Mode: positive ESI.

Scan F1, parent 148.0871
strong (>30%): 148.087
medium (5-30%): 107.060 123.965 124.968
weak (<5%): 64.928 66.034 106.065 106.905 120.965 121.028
Ion formula probably C8H10N3+. Retention time: 8.5 min.

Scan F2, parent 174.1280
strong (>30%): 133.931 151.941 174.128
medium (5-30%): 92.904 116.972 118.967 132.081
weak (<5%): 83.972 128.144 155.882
The ion is C12H16N+. A better scan would help confirm this. Much of the strong signal is not assigned to this ion. Retention time: 8.5 min.

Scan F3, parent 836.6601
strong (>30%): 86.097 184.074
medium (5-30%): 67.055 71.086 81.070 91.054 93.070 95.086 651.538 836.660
Small ions: 95.086 C7H11+, 93.070 C7H9+, 91.054 C7H7+, 86.097 C5H12N+, 81.070 C6H9+, 71.086 C5H11+, 67.055 C5H7+. Retention time: 8.5 min.

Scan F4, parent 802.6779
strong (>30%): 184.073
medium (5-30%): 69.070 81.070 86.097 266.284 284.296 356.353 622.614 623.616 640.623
Neutral losses: C6H12O6 to 622.614. Small ions: 86.097 C5H12N+, 81.070 C6H9+, 69.070 C5H9+. Retention time: 8.5 min.

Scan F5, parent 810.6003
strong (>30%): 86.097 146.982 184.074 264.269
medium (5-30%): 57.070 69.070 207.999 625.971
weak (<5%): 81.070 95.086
The ion is C46H85NO8P+. Likely class: Glycerophospholipids. A better scan would help confirm this. Confidence 0.95. Retention time: 8.5 min.
Peak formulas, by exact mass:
57.070 C4H9+
69.070 C5H9+
81.070 C6H9+
86.097 C5H12N+
95.086 C7H11+
184.074 C5H15NO4P+
264.269 C18H34N+

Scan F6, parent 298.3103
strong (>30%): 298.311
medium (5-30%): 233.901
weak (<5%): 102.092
The ion is C19H40NO+. A better scan would help confirm this. Retention time: 8.6 min.

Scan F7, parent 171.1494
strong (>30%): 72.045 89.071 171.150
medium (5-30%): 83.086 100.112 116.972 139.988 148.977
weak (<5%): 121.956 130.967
[M+H]+ of C9H18N2O; best candidate, uncertain: 3-Cyclohexyl-1,1-dimethylurea, CN(C)C(=O)NC1CCCCC1. Confidence 0.57. Retention time: 8.6 min.
Peak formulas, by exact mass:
72.045 C3H6NO+ loss of C6H13N
83.086 C6H11+ loss of C3H8N2O
89.071 C3H9N2O+ loss of C6H10
100.112 C6H14N+ loss of C3H5NO
171.150 C9H19N2O+ (precursor)
Chance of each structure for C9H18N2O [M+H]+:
0.57 3-Cyclohexyl-1,1-dimethylurea, CN(C)C(=O)NC1CCCCC1
0.43 something else

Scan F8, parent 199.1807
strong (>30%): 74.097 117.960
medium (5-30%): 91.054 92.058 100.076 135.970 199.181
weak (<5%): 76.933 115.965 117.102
C11H23N2O+; most likely C11H22N2O as [M+H]+. No structure assigned. Confidence 0.76. Retention time: 8.6 min.
Peak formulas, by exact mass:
74.097 C4H12N+
91.054 C7H7+
100.076 C5H10NO+ loss of C6H13N
117.102 C5H13N2O+ loss of C6H10
199.181 C11H23N2O+ (precursor)
Chance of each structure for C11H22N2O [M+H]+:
0.49 3-cyclohexyl-1,1-diethylurea, CCN(CC)C(=O)NC1CCCCC1
0.51 something else

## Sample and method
Source: Mus musculus
Acquired on: Q Exactive
Preparation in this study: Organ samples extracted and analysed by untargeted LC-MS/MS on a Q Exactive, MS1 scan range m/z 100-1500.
Sex: female
Project: ABX 3D Mouse Plates 22-28
